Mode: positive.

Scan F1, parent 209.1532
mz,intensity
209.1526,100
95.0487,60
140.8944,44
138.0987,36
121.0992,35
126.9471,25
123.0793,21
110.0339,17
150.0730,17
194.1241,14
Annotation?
Best ion formula, uncertain: C13H21O2+. This scan alone may not settle the call. Some main peaks are unassigned, so the spectrum may be mixed. Retention time: 1010 s.

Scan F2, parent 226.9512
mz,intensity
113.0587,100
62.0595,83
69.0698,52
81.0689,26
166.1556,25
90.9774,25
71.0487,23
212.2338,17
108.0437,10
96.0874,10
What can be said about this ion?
No formula scored well. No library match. Retention time: 1011 s.

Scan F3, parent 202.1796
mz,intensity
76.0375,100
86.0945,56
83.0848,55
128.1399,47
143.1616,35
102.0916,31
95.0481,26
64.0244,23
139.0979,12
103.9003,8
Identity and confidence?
Best ion formula, uncertain: C11H24NO2+. Some main peaks are unassigned, so the spectrum may be mixed. Retention time: 1016 s.

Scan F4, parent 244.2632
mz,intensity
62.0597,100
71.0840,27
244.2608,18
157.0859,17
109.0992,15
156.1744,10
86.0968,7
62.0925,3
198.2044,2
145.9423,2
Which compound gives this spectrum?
Best ion formula, uncertain: C15H34NO+. This scan alone may not settle the call. Retention time: 1013 s.
Peak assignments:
- 244.2608 = C15H34NO+ precursor
- 156.1744 = C10H22N+ loss of C5H12O
- 86.0968 = C5H12N+
- 62.0597 = C2H8NO+

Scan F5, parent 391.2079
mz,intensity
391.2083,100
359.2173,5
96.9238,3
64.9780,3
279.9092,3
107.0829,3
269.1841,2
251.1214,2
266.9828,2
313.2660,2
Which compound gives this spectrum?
Best ion formula, uncertain: C20H32NaO6+. Another ion of the same compound would help confirm this. Retention time: 1015 s.

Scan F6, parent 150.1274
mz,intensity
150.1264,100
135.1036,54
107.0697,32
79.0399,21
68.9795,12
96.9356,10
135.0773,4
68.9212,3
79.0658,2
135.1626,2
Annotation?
Best ion formula, uncertain: C10H16N+. Retention time: 1000 s.

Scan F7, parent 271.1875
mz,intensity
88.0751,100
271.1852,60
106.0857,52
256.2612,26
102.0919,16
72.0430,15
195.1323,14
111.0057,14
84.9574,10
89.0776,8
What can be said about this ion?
Small ions: 106.0857 C4H12NO2+. No formula scored well. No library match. Retention time: 1008 s.

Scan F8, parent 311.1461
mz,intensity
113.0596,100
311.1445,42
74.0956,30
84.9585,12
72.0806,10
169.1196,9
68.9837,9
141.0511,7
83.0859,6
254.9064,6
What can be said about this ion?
Small ions: 83.0859 C6H11+, 74.0956 C4H12N+, 72.0806 C4H10N+. No formula scored well. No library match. Retention time: 1013 s.

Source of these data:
Species: Homo sapiens
MS platform: 6540 Q-TOF LC/MS
Material: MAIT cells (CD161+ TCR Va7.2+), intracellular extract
Time: 16 h
Treatment: anti-CD3/CD28 antibodies
Study: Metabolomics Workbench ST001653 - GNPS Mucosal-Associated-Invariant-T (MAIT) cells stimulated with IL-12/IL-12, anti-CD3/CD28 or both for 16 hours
